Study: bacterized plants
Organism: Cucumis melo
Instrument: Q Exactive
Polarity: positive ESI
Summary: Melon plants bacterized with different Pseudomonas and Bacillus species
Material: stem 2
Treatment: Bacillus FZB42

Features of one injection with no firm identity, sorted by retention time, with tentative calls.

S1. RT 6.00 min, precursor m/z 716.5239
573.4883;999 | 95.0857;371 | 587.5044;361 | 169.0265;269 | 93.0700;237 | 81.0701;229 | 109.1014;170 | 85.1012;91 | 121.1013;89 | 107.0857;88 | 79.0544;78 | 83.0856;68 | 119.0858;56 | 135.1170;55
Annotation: C39H75NO8P+; most likely C39H71O8P as [M+NH4]+. No structure assigned. Estimated probability 0.97.
Fragment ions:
  587.5044 C38H67O4+ (CH8NO4P lost)
  573.4883 C37H65O4+ (C2H10NO4P lost)
  169.0265 C4H10O5P+
  135.1170 C10H15+
  121.1013 C9H13+
  119.0858 C9H11+
  109.1014 C8H13+
  107.0857 C8H11+
  95.0857 C7H11+
  93.0700 C7H9+
  85.1012 C6H13+
  83.0856 C6H11+
  81.0701 C6H9+
  79.0544 C6H7+
Structure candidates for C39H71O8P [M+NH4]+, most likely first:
  CCC=CCC=CCC=CCCCCCCCC(=O)OC(COC(=O)CCCCCCCCCCCCCCC)COP(=O)(O)OCC: 0.30
  CCC=CCC=CCC=CCCCCCCCCCC(=O)OC(COC(=O)CCCCCCCCCCCCC)COP(=O)(O)OCC: 0.05
  CCC=CCC=CCC=CCCCCCCCC(=O)OCC(COP(=O)(O)OCC)OC(=O)CCCCCCCCCCCCCCC (in silico): 0.04
  not listed: 0.61

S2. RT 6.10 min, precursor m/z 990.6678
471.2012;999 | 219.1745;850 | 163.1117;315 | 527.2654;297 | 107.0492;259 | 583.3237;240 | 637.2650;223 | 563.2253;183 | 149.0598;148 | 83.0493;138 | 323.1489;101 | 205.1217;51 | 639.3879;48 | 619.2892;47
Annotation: Fragments with one fitting formula: 163.1117 C11H15O+, 107.0492 C7H7O+, 83.0493 C5H7O+.

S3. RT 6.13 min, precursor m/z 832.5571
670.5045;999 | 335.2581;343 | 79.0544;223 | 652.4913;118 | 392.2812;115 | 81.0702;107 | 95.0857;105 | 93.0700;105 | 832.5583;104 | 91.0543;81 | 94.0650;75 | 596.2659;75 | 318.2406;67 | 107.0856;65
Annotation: Neutral losses: C6H10O5 to 670.5045, C6H12O6 to 652.4913. Fragments with one fitting formula: 107.0856 C8H11+, 95.0857 C7H11+, 94.0650 C6H8N+, 93.0700 C7H9+, 91.0543 C7H7+, 81.0702 C6H9+, 79.0544 C6H7+.

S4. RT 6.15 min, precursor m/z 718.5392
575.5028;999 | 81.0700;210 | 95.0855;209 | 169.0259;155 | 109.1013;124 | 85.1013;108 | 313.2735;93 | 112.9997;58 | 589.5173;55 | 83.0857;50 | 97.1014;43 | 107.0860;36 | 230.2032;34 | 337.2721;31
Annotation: Tentatively 1-palmitoyl-2-linoleoyl-glycero-3-phosphoethanol, CCCCCC=CCC=CCCCCCCCC(=O)OC(COC(=O)CCCCCCCCCCCCCCC)COP(=O)(O)OCC or a related isomer (C39H73O8P, [M+NH4]+). Estimated probability 0.64.
Fragment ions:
  589.5173 C38H69O4+ (CH8NO4P lost)
  575.5028 C37H67O4+ (C2H10NO4P lost)
  313.2735 C19H37O3+
  169.0259 C4H10O5P+
  112.9997 CH6O4P+
  109.1013 C8H13+
  97.1014 C7H13+
  95.0855 C7H11+
  85.1013 C6H13+
  83.0857 C6H11+
  81.0700 C6H9+
Structure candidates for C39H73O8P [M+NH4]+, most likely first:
  1-palmitoyl-2-linoleoyl-glycero-3-phosphoethanol, CCCCCC=CCC=CCCCCCCCC(=O)OC(COC(=O)CCCCCCCCCCCCCCC)COP(=O)(O)OCC: 0.64
  CCCCCC=CCC=CCCCCCCCC(=O)OCC(COP(=O)(O)OCC)OC(=O)CCCCCCCCCCCCCCC: 0.10
  CCCCCCCC=CCCCCCCCC(=O)OCC(COP(=O)(O)OCC)OC(=O)CCCCCCCC=CCCCCCCC: 0.03
  not listed: 0.23

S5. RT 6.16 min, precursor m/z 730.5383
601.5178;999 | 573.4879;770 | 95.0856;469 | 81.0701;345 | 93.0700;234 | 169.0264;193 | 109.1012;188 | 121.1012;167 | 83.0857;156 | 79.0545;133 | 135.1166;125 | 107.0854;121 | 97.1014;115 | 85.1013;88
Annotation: C40H77NO8P+; most likely C40H73O8P as [M+NH4]+. No structure assigned. Estimated probability 0.94.
Fragment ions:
  601.5178 C39H69O4+ (CH8NO4P lost)
  573.4879 C37H65O4+ (C3H12NO4P lost)
  169.0264 C4H10O5P+
  135.1166 C10H15+
  121.1012 C9H13+
  109.1012 C8H13+
  107.0854 C8H11+
  97.1014 C7H13+
  95.0856 C7H11+
  93.0700 C7H9+
  85.1013 C6H13+
  83.0857 C6H11+
  81.0701 C6H9+
  79.0545 C6H7+
Structure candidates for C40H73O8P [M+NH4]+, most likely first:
  CCC=CCC=CCC=CCCCCCCCCCC(=O)OC(COC(=O)CCCCCCCCCCCCCCC)COP(=O)(O)OC: 0.10
  CCC=CCC=CCC=CCCCCCCCC(=O)OC(COC(=O)CCCCCCCCCCCCCCC)COP(=O)(O)OCCC (in silico): 0.05
  CCC=CCC=CCC=CCCCCCCCC(=O)OC(COC(=O)CCCCCCCCCCCCCCCCC)COP(=O)(O)OC: 0.04
  not listed: 0.81

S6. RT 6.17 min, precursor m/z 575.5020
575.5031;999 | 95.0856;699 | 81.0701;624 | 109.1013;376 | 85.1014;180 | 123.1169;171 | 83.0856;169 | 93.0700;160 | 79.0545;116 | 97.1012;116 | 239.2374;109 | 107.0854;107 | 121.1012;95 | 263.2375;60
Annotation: Tentative formulas, best first: C37H67O4+, score 0.50. Fragments with one fitting formula: 123.1169 C9H15+, 121.1012 C9H13+, 109.1013 C8H13+, 107.0854 C8H11+, 97.1012 C7H13+, 95.0856 C7H11+, 93.0700 C7H9+, 85.1014 C6H13+, 83.0856 C6H11+, 81.0701 C6H9+, 79.0545 C6H7+.

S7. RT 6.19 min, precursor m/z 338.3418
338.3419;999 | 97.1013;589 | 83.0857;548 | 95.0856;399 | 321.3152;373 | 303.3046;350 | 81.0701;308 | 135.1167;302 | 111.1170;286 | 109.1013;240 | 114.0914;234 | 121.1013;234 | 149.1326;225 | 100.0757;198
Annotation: C22H44NO+; most likely C22H43NO as [M+H]+. No structure assigned. Estimated probability 0.98.
Fragment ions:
  338.3419 C22H44NO+ (precursor)
  321.3152 C22H41O+ (NH3 lost)
  303.3046 C22H39+ (H2O + NH3 lost)
  149.1326 C11H17+ (C11H27NO lost)
  135.1167 C10H15+
  121.1013 C9H13+
  114.0914 C6H12NO+
  111.1170 C8H15+
  109.1013 C8H13+
  100.0757 C5H10NO+
  97.1013 C7H13+
  95.0856 C7H11+
  83.0857 C6H11+
  81.0701 C6H9+

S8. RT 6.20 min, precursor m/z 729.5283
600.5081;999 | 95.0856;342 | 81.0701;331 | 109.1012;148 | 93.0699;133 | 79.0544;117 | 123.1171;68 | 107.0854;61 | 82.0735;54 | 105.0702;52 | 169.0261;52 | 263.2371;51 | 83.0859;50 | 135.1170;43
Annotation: Best ion formula, uncertain: C40H75NO8P+. What was isolated is the M+1 isotope of that ion. Estimated probability 0.58.

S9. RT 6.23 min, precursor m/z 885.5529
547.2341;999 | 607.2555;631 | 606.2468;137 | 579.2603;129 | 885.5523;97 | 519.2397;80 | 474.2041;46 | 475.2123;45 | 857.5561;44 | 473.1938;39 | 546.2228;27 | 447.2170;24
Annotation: Tentatively Pheophytin-b, C=Cc1c(C)c2cc3nc(c4c5[nH]c(cc6nc(cc1[nH]2)C(C=O)=C6CC)c(C)c5C(=O)C4C(=O)OC)C(CCC(=O)OCC=C(C)CCCC(C)CCCC(C)CCCC(C)C)C3C or a related isomer (C55H72N4O6, [M+H]+). Likely class: Tetrapyrroles and derivatives. Estimated probability 0.66.
Fragment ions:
  885.5523 C55H73N4O6+ (precursor)
  857.5561 C54H73N4O5+ (CO lost)
  607.2555 C35H35N4O6+
  606.2468 C35H34N4O6+•
  579.2603 C34H35N4O5+
  547.2341 C33H31N4O4+
  519.2397 C32H31N4O3+
Structure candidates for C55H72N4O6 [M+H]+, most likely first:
  Pheophytin-b, C=Cc1c(C)c2cc3nc(c4c5[nH]c(cc6nc(cc1[nH]2)C(C=O)=C6CC)c(C)c5C(=O)C4C(=O)OC)C(CCC(=O)OCC=C(C)CCCC(C)CCCC(C)CCCC(C)C)C3C: 0.66
  not listed: 0.34

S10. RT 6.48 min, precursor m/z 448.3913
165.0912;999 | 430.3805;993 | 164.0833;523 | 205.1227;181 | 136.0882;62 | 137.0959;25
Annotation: Tentative formulas, best first: C27H50N3O2+, score 0.81. If right, neutral C27H49N3O2, [M+H]+. If C27H50N3O2+: fragments: 430.3805 C27H48N3O+, 205.1227 C13H17O2+, 165.0912 C10H13O2+. Neutral losses: H2O to 430.3805.

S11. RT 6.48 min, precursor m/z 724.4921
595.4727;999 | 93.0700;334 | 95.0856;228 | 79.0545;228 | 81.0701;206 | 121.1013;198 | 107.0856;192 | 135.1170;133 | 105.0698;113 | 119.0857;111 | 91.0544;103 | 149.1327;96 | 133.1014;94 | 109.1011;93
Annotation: Best ion formula, uncertain: C40H71NO8P+. Estimated probability 0.86.
Fragment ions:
  149.1327 C11H17+
  135.1170 C10H15+
  133.1014 C10H13+
  121.1013 C9H13+
  119.0857 C9H11+
  109.1011 C8H13+
  107.0856 C8H11+
  105.0698 C8H9+
  95.0856 C7H11+
  93.0700 C7H9+
  91.0544 C7H7+
  81.0701 C6H9+
  79.0545 C6H7+

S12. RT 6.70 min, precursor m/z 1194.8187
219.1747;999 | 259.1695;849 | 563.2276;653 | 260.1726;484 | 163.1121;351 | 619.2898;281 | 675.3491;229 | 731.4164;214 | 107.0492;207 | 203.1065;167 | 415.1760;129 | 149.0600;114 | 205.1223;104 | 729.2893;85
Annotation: Fragments with one fitting formula: 163.1121 C11H15O+, 107.0492 C7H7O+.

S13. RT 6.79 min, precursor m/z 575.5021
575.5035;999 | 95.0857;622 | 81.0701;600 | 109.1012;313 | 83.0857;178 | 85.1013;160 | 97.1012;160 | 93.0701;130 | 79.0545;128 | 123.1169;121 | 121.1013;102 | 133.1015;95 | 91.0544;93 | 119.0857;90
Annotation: Best ion formula, uncertain: C37H67O4+. The call may need more than this one scan. Estimated probability 0.71.
Fragment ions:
  575.5035 C37H67O4+ (precursor)
  133.1015 C10H13+
  123.1169 C9H15+
  121.1013 C9H13+
  119.0857 C9H11+
  109.1012 C8H13+
  97.1012 C7H13+
  95.0857 C7H11+
  93.0701 C7H9+
  91.0544 C7H7+
  85.1013 C6H13+
  83.0857 C6H11+
  81.0701 C6H9+
  79.0545 C6H7+

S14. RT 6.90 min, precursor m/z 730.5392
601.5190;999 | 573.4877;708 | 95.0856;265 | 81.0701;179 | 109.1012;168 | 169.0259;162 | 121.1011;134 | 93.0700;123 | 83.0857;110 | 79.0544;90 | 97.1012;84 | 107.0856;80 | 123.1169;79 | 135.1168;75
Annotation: Best ion formula, uncertain: C40H77NO8P+. Estimated probability 0.55.
Fragment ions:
  601.5190 C39H69O4+ (CH8NO4P lost)
  573.4877 C37H65O4+ (C3H12NO4P lost)
  169.0259 C4H10O5P+
  135.1168 C10H15+
  123.1169 C9H15+
  121.1011 C9H13+
  109.1012 C8H13+
  107.0856 C8H11+
  97.1012 C7H13+
  95.0856 C7H11+
  93.0700 C7H9+
  83.0857 C6H11+
  81.0701 C6H9+
  79.0544 C6H7+

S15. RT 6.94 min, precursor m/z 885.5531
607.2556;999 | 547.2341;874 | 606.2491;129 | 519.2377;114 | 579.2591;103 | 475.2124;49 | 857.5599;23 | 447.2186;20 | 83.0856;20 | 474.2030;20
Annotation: Tentatively Pheophytin-b, C=Cc1c(C)c2cc3nc(c4c5[nH]c(cc6nc(cc1[nH]2)C(C=O)=C6CC)c(C)c5C(=O)C4C(=O)OC)C(CCC(=O)OCC=C(C)CCCC(C)CCCC(C)CCCC(C)C)C3C or a related isomer (C55H72N4O6, [M+H]+). Estimated probability 0.66.
Fragment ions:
  607.2556 C35H35N4O6+
  606.2491 C35H34N4O6+•
  579.2591 C34H35N4O5+
  547.2341 C33H31N4O4+
  519.2377 C32H31N4O3+
Structure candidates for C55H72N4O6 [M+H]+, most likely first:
  Pheophytin-b, C=Cc1c(C)c2cc3nc(c4c5[nH]c(cc6nc(cc1[nH]2)C(C=O)=C6CC)c(C)c5C(=O)C4C(=O)OC)C(CCC(=O)OCC=C(C)CCCC(C)CCCC(C)CCCC(C)C)C3C: 0.66
  not listed: 0.34

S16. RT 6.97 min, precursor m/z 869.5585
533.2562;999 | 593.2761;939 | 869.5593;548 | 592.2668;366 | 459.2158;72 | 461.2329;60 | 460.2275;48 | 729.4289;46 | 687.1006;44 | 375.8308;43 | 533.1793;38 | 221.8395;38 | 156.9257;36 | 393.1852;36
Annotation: Best ion formula, uncertain: C55H73N4O5+. Estimated probability 0.51.
Fragment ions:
  869.5593 C55H73N4O5+ (precursor)
  593.2761 C35H37N4O5+
  592.2668 C35H36N4O5+•
  533.2562 C33H33N4O3+
  460.2275 C32H30NO2+
Structure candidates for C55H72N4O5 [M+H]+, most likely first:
  C=Cc1c(C)c2cc3nc(c4c5[nH]c(cc6nc(cc1[nH]2)C(C)=C6CC)c(C)c5C(=O)C4C(=O)OC)C(CCC(=O)OCC=C(C)CCC=C(C)CCCC(C)CCCC(C)C)C3C (in silico): 0.13
  not listed: 0.87

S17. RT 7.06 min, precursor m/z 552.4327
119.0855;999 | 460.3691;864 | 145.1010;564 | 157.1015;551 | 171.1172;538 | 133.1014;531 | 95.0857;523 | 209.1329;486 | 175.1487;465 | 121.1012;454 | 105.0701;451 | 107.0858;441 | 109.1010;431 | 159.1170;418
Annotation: Fragments with one fitting formula: 171.1172 C13H15+, 159.1170 C12H15+, 157.1015 C12H13+, 145.1010 C11H13+, 133.1014 C10H13+, 121.1012 C9H13+, 119.0855 C9H11+, 109.1010 C8H13+, 107.0858 C8H11+, 105.0701 C8H9+, 95.0857 C7H11+.

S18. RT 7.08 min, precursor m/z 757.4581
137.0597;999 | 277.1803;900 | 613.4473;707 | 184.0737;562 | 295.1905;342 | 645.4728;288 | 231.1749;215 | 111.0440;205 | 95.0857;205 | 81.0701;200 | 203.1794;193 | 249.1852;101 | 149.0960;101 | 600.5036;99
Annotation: Tentative formulas, best first: C40H71O9P2+, score 0.21. Fragments with one fitting formula: 149.0960 C10H13O+, 111.0440 C6H7O2+, 95.0857 C7H11+, 81.0701 C6H9+.

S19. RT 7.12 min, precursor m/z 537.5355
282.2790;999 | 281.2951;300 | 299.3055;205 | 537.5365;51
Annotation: [M+H]+ of C34H68N2O2; probably N-[2-(hexadecanoylamino)ethyl]hexadecanamide, CCCCCCCCCCCCCCCC(=O)NCCNC(=O)CCCCCCCCCCCCCCC or a near isomer. Estimated probability 0.73.
Fragment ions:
  537.5365 C34H69N2O2+ (precursor)
  299.3055 C18H39N2O+
  282.2790 C18H36NO+
  281.2951 C18H37N2+
Structure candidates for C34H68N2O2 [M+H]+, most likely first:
  N-[2-(hexadecanoylamino)ethyl]hexadecanamide, CCCCCCCCCCCCCCCC(=O)NCCNC(=O)CCCCCCCCCCCCCCC: 0.73
  2-hexyl-N-[2-(2-hexyldecanoylamino)ethyl]decanamide, CCCCCCCCC(CCCCCC)C(=O)NCCNC(=O)C(CCCCCC)CCCCCCCC: 0.04
  not listed: 0.23

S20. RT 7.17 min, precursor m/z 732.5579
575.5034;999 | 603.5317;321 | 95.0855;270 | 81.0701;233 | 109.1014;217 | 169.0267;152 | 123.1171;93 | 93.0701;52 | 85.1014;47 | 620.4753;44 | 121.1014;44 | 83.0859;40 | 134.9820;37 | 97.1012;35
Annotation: C40H79NO8P+; most likely C40H75O8P as [M+NH4]+. No structure assigned. Likely class: Glycerophospholipids. Estimated probability 0.97.
Fragment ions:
  575.5034 C37H67O4+ (C3H12NO4P lost)
  169.0267 C4H10O5P+
  123.1171 C9H15+
  121.1014 C9H13+
  109.1014 C8H13+
  95.0855 C7H11+
  93.0701 C7H9+
  85.1014 C6H13+
  81.0701 C6H9+
Structure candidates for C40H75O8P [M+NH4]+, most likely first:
  CCCCCC=CCC=CCCCCCCCC(=O)OC(COC(=O)CCCCCCCCCCCCCCC)COP(=O)(O)OCCC: 0.30
  CCCCCC=CCC=CCCCCCCCCCC(=O)OC(COC(=O)CCCCCCCCCCCCCCC)COP(=O)(O)OC: 0.15
  CCCCCCCCC=CCCCCCCCC(=O)OCC(COP(=O)(O)OC)OC(=O)CCCCCCCC=CCCCCCCCC: 0.12
  not listed: 0.43

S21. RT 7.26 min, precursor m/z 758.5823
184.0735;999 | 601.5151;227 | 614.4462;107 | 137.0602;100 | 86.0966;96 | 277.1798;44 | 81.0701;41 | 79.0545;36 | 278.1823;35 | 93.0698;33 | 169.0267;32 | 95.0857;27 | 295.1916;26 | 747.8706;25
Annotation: Fragments with one fitting formula: 137.0602 C8H9O2+, 86.0966 C5H12N+.

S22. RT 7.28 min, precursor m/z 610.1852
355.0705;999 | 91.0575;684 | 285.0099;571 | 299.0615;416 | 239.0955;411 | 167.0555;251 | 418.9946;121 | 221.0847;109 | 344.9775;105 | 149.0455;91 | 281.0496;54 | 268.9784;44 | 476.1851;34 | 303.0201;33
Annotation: Likely siloxane background ion. Estimated probability 0.95.

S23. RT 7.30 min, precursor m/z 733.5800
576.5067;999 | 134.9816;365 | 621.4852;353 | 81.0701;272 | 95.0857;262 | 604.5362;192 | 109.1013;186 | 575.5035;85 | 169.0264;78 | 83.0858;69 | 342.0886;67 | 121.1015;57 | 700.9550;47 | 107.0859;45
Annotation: Neutral losses: C5H7NO3 to 604.5362. Fragments with one fitting formula: 121.1015 C9H13+, 109.1013 C8H13+, 95.0857 C7H11+, 83.0858 C6H11+, 81.0701 C6H9+.

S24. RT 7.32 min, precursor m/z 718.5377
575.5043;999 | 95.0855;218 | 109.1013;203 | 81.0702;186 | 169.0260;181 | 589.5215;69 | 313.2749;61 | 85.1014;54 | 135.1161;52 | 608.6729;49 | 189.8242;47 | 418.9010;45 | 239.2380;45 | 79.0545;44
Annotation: Tentatively 1-palmitoyl-2-linoleoyl-glycero-3-phosphoethanol, CCCCCC=CCC=CCCCCCCCC(=O)OC(COC(=O)CCCCCCCCCCCCCCC)COP(=O)(O)OCC or a related isomer (C39H73O8P, [M+NH4]+). Likely class: Glycerophospholipids. Estimated probability 0.64.
Fragment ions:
  589.5215 C38H69O4+ (CH8NO4P lost)
  575.5043 C37H67O4+ (C2H10NO4P lost)
  313.2749 C19H37O3+
  239.2380 C16H31O+
  169.0260 C4H10O5P+
  135.1161 C10H15+
  109.1013 C8H13+
  95.0855 C7H11+
  85.1014 C6H13+
  81.0702 C6H9+
  79.0545 C6H7+
Structure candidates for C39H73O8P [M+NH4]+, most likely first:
  1-palmitoyl-2-linoleoyl-glycero-3-phosphoethanol, CCCCCC=CCC=CCCCCCCCC(=O)OC(COC(=O)CCCCCCCCCCCCCCC)COP(=O)(O)OCC: 0.64
  CCCCCC=CCC=CCCCCCCCC(=O)OCC(COP(=O)(O)OCC)OC(=O)CCCCCCCCCCCCCCC: 0.10
  CCCCCCCC=CCCCCCCCC(=O)OCC(COP(=O)(O)OCC)OC(=O)CCCCCCCC=CCCCCCCC: 0.03
  not listed: 0.23

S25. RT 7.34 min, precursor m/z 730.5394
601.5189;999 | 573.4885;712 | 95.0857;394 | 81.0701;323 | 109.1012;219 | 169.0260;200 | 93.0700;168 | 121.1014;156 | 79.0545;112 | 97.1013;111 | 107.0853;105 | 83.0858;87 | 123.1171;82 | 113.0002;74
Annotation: Best ion formula, uncertain: C40H77NO8P+. Estimated probability 0.55.
Fragment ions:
  601.5189 C39H69O4+ (CH8NO4P lost)
  573.4885 C37H65O4+ (C3H12NO4P lost)
  169.0260 C4H10O5P+
  123.1171 C9H15+
  121.1014 C9H13+
  113.0002 CH6O4P+
  109.1012 C8H13+
  107.0853 C8H11+
  97.1013 C7H13+
  95.0857 C7H11+
  93.0700 C7H9+
  83.0858 C6H11+
  81.0701 C6H9+
  79.0545 C6H7+

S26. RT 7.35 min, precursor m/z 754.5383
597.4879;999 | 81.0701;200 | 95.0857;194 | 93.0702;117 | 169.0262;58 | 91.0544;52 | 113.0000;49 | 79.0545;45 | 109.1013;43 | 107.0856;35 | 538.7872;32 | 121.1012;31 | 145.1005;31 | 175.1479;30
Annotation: Likely the lipid PA 39:5 (C42H73O8P, [M+NH4]+). Estimated probability 0.80.
Fragment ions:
  169.0262 C4H10O5P+
  113.0000 CH6O4P+
  109.1013 C8H13+
  95.0857 C7H11+
  93.0702 C7H9+
  91.0544 C7H7+
  81.0701 C6H9+
  79.0545 C6H7+

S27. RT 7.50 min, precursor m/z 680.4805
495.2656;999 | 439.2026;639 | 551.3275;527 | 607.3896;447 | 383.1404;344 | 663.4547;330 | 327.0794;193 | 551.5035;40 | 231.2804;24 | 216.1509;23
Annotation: Likely Tris(2,4-di-tert-butylphenyl)phosphate, CC(C)(C)c1ccc(OP(=O)(Oc2ccc(C(C)(C)C)cc2C(C)(C)C)Oc2ccc(C(C)(C)C)cc2C(C)(C)C)c(C(C)(C)C)c1 (C42H63O4P, [M+NH4]+). Estimated probability 0.84.
Fragment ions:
  663.4547 C42H64O4P+ (NH3 lost)
  607.3896 C38H56O4P+ (C4H11N lost)
  551.3275 C34H48O4P+ (C8H19N lost)
  495.2656 C30H40O4P+ (C12H27N lost)
  439.2026 C26H32O4P+
  383.1404 C22H24O4P+
Structure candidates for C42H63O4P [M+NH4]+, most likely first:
  Tris(2,4-di-tert-butylphenyl)phosphate, CC(C)(C)c1ccc(OP(=O)(Oc2ccc(C(C)(C)C)cc2C(C)(C)C)Oc2ccc(C(C)(C)C)cc2C(C)(C)C)c(C(C)(C)C)c1: 0.84
  not listed: 0.16

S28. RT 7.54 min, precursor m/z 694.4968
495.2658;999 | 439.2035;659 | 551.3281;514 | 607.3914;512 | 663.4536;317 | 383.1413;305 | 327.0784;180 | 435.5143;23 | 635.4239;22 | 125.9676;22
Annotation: Tentative formulas, best first: C43H69NO4P+, score 0.20. Neutral losses: CH5N to 663.4536.

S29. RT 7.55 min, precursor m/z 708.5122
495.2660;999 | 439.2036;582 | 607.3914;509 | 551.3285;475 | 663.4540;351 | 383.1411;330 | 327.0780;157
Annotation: Tentative formulas, best first: C44H71NO4P+, score 0.10. Neutral losses: C2H7N to 663.4540.
